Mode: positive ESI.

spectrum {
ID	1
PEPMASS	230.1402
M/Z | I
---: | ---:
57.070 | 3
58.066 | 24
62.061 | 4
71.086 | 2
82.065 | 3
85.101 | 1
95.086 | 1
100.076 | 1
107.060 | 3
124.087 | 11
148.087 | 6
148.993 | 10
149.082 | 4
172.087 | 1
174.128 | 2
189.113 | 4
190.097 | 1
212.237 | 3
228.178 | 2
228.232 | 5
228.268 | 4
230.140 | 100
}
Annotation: Best ion formula, uncertain: C12H16N5+. Retention time: 39.2 min.
Candidates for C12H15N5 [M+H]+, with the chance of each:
  Cc1cc(C)nc(Nc2nc(C)cc(C)n2)n1: 0.12
  Cc1cc(Nc2cc(C)nc(C)n2)nc(C)n1: 0.12
  Cc1cc(Nc2nc(C)cc(C)n2)nc(C)n1 (in silico): 0.04
  not listed: 0.72
Peaks:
  m/z 230.140 precursor
  m/z 189.113 C10H13N4+ (C2H3N lost)
  m/z 172.087 C10H10N3+ (C2H6N2 lost)
  m/z 149.082 C7H9N4+ (C5H7N lost)
  m/z 148.087 C8H10N3+ (C4H6N2 lost)
  m/z 124.087 C6H10N3+
  m/z 107.060 C6H7N2+
  m/z 82.065 C5H8N+
  m/z 71.086 C5H11+
  m/z 58.066 C3H8N+
  m/z 57.070 C4H9+

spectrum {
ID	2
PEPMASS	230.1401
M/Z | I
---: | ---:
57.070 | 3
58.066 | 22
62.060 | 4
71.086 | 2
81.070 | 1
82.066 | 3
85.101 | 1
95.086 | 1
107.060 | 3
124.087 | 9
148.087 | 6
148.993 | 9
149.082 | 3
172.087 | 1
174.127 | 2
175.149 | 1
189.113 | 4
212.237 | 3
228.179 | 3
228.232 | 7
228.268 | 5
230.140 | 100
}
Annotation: Best ion formula, uncertain: C12H16N5+. Retention time: 39.1 min.
Candidates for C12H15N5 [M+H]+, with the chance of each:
  Cc1cc(C)nc(Nc2nc(C)cc(C)n2)n1: 0.12
  Cc1cc(Nc2cc(C)nc(C)n2)nc(C)n1: 0.12
  Cc1cc(Nc2nc(C)cc(C)n2)nc(C)n1 (in silico): 0.04
  not listed: 0.72
Peaks:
  m/z 230.140 precursor
  m/z 189.113 C10H13N4+ (C2H3N lost)
  m/z 172.087 C10H10N3+ (C2H6N2 lost)
  m/z 149.082 C7H9N4+ (C5H7N lost)
  m/z 148.087 C8H10N3+ (C4H6N2 lost)
  m/z 124.087 C6H10N3+
  m/z 107.060 C6H7N2+
  m/z 95.086 C7H11+
  m/z 85.101 C6H13+
  m/z 82.066 C5H8N+
  m/z 81.070 C6H9+
  m/z 71.086 C5H11+
  m/z 58.066 C3H8N+
  m/z 57.070 C4H9+

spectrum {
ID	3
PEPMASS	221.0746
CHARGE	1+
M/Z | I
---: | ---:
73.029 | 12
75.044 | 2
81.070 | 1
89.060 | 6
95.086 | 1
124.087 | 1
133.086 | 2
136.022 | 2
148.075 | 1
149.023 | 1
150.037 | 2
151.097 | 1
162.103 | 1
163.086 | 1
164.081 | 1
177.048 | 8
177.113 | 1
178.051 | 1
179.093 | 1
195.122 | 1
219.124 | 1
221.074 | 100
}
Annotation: Composition C11H13N2OS+; not identified further. Retention time: 39.1 min.

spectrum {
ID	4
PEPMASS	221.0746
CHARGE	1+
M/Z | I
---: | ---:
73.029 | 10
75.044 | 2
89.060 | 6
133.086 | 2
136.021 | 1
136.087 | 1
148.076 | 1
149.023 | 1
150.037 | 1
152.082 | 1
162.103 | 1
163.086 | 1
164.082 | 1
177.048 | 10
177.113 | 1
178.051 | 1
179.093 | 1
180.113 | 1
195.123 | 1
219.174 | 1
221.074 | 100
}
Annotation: Composition C11H13N2OS+; not identified further. Retention time: 39.1 min.

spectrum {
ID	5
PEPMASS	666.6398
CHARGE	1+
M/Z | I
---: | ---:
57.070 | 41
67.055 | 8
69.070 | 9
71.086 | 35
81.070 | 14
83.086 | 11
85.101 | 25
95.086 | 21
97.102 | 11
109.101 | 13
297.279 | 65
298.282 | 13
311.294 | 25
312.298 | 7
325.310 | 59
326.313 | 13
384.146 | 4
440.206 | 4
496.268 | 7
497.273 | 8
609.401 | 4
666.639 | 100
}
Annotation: Best ion formula, uncertain: C42H84NO4+. Retention time: 39.2 min.
Peaks:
  m/z 666.639 precursor
  m/z 325.310 C21H41O2+
  m/z 311.294 C20H39O2+
  m/z 297.279 C19H37O2+
  m/z 109.101 C8H13+
  m/z 97.102 C7H13+
  m/z 95.086 C7H11+
  m/z 85.101 C6H13+
  m/z 83.086 C6H11+
  m/z 81.070 C6H9+
  m/z 71.086 C5H11+
  m/z 69.070 C5H9+
  m/z 67.055 C5H7+
  m/z 57.070 C4H9+

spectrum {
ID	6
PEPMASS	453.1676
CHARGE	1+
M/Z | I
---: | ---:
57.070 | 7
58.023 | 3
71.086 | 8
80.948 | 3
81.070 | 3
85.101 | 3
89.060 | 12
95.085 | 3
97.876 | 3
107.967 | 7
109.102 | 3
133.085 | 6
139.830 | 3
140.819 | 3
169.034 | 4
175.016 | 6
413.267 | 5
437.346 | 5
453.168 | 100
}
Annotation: Low-mass fragments fit 109.102 C8H13+, 95.085 C7H11+, 89.060 C4H9O2+, 85.101 C6H13+, 81.070 C6H9+, 71.086 C5H11+, 57.070 C4H9+. Retention time: 39.0 min.

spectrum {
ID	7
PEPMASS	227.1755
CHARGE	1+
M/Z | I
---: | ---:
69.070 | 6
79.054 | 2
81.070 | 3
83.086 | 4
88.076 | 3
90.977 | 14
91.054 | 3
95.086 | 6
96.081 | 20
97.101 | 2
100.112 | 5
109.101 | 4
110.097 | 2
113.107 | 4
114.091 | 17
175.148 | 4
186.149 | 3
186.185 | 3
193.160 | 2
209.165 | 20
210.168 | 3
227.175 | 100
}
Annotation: Best ion formula, uncertain: C12H23N2O2+. A better scan would help confirm this. Retention time: 39.2 min.
Peaks:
  m/z 227.175 precursor
  m/z 209.165 C12H21N2O+ (H2O lost)
  m/z 186.149 C10H20NO2+ (C2H3N lost)
  m/z 114.091 C6H12NO+
  m/z 113.107 C6H13N2+
  m/z 110.097 C7H12N+
  m/z 109.101 C8H13+
  m/z 100.112 C6H14N+
  m/z 97.101 C7H13+
  m/z 96.081 C6H10N+
  m/z 95.086 C7H11+
  m/z 91.054 C7H7+
  m/z 88.076 C4H10NO+
  m/z 83.086 C6H11+
  m/z 81.070 C6H9+
  m/z 79.054 C6H7+
  m/z 69.070 C5H9+

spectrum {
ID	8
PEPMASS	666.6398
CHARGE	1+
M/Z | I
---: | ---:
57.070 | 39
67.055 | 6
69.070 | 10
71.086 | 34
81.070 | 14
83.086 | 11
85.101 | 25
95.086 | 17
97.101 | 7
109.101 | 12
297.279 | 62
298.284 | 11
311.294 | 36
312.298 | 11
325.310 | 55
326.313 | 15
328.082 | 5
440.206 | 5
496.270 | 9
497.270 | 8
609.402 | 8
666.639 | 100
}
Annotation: Best ion formula, uncertain: C42H84NO4+. Retention time: 39.1 min.
Peaks:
  m/z 666.639 precursor
  m/z 325.310 C21H41O2+
  m/z 311.294 C20H39O2+
  m/z 297.279 C19H37O2+
  m/z 109.101 C8H13+
  m/z 97.101 C7H13+
  m/z 95.086 C7H11+
  m/z 85.101 C6H13+
  m/z 83.086 C6H11+
  m/z 81.070 C6H9+
  m/z 71.086 C5H11+
  m/z 69.070 C5H9+
  m/z 67.055 C5H7+
  m/z 57.070 C4H9+

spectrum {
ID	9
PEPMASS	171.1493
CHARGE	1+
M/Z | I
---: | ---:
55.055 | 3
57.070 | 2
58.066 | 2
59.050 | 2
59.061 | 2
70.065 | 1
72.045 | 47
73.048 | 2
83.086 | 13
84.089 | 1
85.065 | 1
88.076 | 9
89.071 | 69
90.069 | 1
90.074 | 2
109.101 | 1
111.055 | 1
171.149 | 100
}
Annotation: C9H19N2O+; most likely C9H18N2O as [M+H]+. No structure assigned. Retention time: 39.1 min.
Candidates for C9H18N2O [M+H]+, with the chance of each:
  3-Cyclohexyl-1,1-dimethylurea, CN(C)C(=O)NC1CCCCC1: 0.14
  not listed: 0.86
Peaks:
  m/z 171.149 precursor
  m/z 89.071 C3H9N2O+ (C6H10 lost)
  m/z 88.076 C4H10NO+ (C5H9N lost)
  m/z 83.086 C6H11+ (C3H8N2O lost)
  m/z 72.045 C3H6NO+ (C6H13N lost)
  m/z 55.055 C4H7+

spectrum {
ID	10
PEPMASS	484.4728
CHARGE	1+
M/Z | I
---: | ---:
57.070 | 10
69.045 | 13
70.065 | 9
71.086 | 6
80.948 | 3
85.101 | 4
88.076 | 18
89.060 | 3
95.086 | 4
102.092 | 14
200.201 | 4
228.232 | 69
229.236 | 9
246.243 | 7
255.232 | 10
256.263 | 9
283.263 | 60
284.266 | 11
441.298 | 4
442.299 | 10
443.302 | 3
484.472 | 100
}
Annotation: Best ion formula, uncertain: C30H62NO3+. Retention time: 39.2 min.
Peaks:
  m/z 484.472 precursor
  m/z 283.263 C18H35O2+
  m/z 256.263 C16H34NO+
  m/z 255.232 C16H31O2+
  m/z 246.243 C14H32NO2+
  m/z 228.232 C14H30NO+
  m/z 200.201 C12H26NO+
  m/z 102.092 C5H12NO+
  m/z 95.086 C7H11+
  m/z 88.076 C4H10NO+
  m/z 85.101 C6H13+
  m/z 71.086 C5H11+
  m/z 70.065 C4H8N+
  m/z 57.070 C4H9+

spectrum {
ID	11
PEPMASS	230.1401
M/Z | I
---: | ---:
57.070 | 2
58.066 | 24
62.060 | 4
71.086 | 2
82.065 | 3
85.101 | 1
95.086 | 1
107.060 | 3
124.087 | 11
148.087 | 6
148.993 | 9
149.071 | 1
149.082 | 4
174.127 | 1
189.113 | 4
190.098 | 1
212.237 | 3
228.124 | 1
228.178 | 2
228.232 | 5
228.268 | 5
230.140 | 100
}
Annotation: Best ion formula, uncertain: C12H16N5+. Retention time: 39.1 min.
Candidates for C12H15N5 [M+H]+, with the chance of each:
  Cc1cc(C)nc(Nc2nc(C)cc(C)n2)n1: 0.12
  Cc1cc(Nc2cc(C)nc(C)n2)nc(C)n1: 0.12
  Cc1cc(Nc2nc(C)cc(C)n2)nc(C)n1 (in silico): 0.04
  not listed: 0.72
Peaks:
  m/z 230.140 precursor
  m/z 189.113 C10H13N4+ (C2H3N lost)
  m/z 149.082 C7H9N4+ (C5H7N lost)
  m/z 148.087 C8H10N3+ (C4H6N2 lost)
  m/z 124.087 C6H10N3+
  m/z 107.060 C6H7N2+
  m/z 95.086 C7H11+
  m/z 85.101 C6H13+
  m/z 82.065 C5H8N+
  m/z 71.086 C5H11+
  m/z 58.066 C3H8N+
  m/z 57.070 C4H9+

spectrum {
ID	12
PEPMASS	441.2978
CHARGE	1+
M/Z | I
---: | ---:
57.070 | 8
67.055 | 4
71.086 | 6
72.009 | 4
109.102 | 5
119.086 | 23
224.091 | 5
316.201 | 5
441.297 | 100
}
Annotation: Tentatively Diisononyl phthalate, CC(C)CCCCCCOC(=O)c1ccccc1C(=O)OCCCCCCC(C)C or a related isomer (C26H42O4, [M+Na]+). Likely class: Benzene and substituted derivatives. This ion alone may not settle the call. Retention time: 39.1 min.
Peaks:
  m/z 441.297 precursor
  m/z 316.201 C18H29NaO3+•
  m/z 119.086 C9H11+
  m/z 109.102 C8H13+
  m/z 71.086 C5H11+
  m/z 67.055 C5H7+
  m/z 57.070 C4H9+

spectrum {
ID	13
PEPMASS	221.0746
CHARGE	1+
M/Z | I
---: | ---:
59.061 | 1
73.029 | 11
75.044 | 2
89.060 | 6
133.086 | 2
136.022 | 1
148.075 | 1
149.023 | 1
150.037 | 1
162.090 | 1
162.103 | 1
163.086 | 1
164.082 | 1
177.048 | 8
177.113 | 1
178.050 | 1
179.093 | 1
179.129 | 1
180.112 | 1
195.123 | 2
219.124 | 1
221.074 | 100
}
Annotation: Composition C11H13N2OS+; not identified further. Retention time: 39.2 min.

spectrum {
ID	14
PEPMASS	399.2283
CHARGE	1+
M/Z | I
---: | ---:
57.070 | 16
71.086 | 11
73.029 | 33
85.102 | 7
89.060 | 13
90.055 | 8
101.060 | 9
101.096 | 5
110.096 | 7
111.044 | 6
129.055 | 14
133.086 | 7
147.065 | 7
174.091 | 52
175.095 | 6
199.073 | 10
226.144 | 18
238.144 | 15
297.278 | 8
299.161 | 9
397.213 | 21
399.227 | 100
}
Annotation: [M+H]+ of C23H30N2O4; probably Mitragynine, CCC1CN2CCc3c([nH]c4cccc(OC)c34)C2CC1C(=COC)C(=O)OC or a near isomer. Retention time: 39.1 min.
Candidates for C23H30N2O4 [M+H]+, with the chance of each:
  Mitragynine, CCC1CN2CCc3c([nH]c4cccc(OC)c34)C2CC1C(=COC)C(=O)OC: 0.12
  not listed: 0.88
Peaks:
  m/z 399.227 precursor
  m/z 238.144 C13H20NO3+
  m/z 226.144 C12H20NO3+
  m/z 199.073 C8H11N2O4+
  m/z 174.091 C11H12NO+
  m/z 147.065 C6H11O4+
  m/z 129.055 C6H9O3+
  m/z 111.044 C6H7O2+
  m/z 110.096 C7H12N+
  m/z 101.096 C6H13O+
  m/z 101.060 C5H9O2+
  m/z 90.055 C3H8NO2+
  m/z 85.102 C6H13+
  m/z 73.029 C3H5O2+
  m/z 71.086 C5H11+
  m/z 57.070 C4H9+

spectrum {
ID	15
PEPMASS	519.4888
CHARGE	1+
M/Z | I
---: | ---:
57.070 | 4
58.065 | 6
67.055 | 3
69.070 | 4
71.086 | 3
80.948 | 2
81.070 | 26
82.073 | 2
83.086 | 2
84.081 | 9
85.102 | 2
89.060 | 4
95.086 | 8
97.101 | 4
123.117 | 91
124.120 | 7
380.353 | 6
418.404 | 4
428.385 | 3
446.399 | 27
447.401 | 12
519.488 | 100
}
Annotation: C33H63N2O2+; most likely C33H62N2O2 as [M+H]+. No structure assigned. Retention time: 39.1 min.
Candidates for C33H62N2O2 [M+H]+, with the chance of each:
  CCCCCCCCCCCCCCCCCCCCC1CC(=O)N(C2CC(C)(C)NC(C)(C)C2)C1=O (in silico): 0.19
  not listed: 0.81
Peaks:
  m/z 519.488 precursor
  m/z 446.399 C29H52NO2+ (C4H11N lost)
  m/z 418.404 C28H52NO+
  m/z 380.353 C24H46NO2+
  m/z 123.117 C9H15+
  m/z 97.101 C7H13+
  m/z 95.086 C7H11+
  m/z 84.081 C5H10N+
  m/z 81.070 C6H9+
  m/z 69.070 C5H9+
  m/z 58.065 C3H8N+
  m/z 57.070 C4H9+

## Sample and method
Sample origin: Mitragyna speciosa
Mass spectrometer: Q Exactive Plus
Material: leaf
Strain: red vein
Method: positive mode, Q Exactive Plus
Data set: Mitragyna speciosa alkaloid fraction from MeOH crude extract
Accession: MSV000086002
